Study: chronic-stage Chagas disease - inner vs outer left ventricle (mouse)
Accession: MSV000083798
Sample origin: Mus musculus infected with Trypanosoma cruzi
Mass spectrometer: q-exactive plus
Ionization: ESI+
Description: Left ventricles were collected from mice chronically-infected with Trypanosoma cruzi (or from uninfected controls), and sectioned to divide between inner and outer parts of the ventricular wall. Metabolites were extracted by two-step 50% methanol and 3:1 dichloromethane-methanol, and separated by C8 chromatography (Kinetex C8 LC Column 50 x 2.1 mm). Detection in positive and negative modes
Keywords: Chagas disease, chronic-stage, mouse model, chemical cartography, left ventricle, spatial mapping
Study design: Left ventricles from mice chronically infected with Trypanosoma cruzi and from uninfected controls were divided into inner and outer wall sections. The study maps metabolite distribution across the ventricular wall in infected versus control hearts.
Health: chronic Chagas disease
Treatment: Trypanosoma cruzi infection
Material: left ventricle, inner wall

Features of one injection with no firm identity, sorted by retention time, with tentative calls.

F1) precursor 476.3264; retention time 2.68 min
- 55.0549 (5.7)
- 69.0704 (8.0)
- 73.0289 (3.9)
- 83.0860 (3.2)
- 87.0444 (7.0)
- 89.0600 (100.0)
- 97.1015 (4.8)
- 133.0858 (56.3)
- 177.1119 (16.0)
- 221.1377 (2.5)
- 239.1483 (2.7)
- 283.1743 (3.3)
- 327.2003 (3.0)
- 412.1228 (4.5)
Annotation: Low-mass fragments fit 89.0600 C4H9O2+, 87.0444 C4H7O2+, 69.0704 C5H9+, 55.0549 C4H7+.

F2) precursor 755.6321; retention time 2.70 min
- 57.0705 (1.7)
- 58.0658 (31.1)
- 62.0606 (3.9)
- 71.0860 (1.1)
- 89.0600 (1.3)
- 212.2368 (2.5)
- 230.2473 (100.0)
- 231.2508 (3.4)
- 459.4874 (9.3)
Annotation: Best ion formula, uncertain: C44H87N2O5S+.
Fragment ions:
- 58.0658 = C3H8N+
- 230.2473 = C14H32NO+
Ranked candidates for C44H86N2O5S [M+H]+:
- CCCCCCCC(CCCCCCC)OC(=O)CCCN(CCCC(=O)OC(CCCCCCC)CCCCCCC)C(=O)SCCCN(C)C, p=0.22
- something else, p=0.78

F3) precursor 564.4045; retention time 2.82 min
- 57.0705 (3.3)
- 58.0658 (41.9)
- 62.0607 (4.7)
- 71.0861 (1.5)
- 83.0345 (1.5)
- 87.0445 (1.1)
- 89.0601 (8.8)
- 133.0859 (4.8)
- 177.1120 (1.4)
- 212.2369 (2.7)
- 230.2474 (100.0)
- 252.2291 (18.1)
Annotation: Best ion formula, uncertain: C27H59NNaO9+. Another ion of the same compound would help confirm this.
Fragment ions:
- 58.0658 = C3H8N+
- 62.0607 = C2H8NO+
- 89.0601 = C4H9O2+
- 230.2474 = C14H32NO+
- 252.2291 = C14H31NNaO+
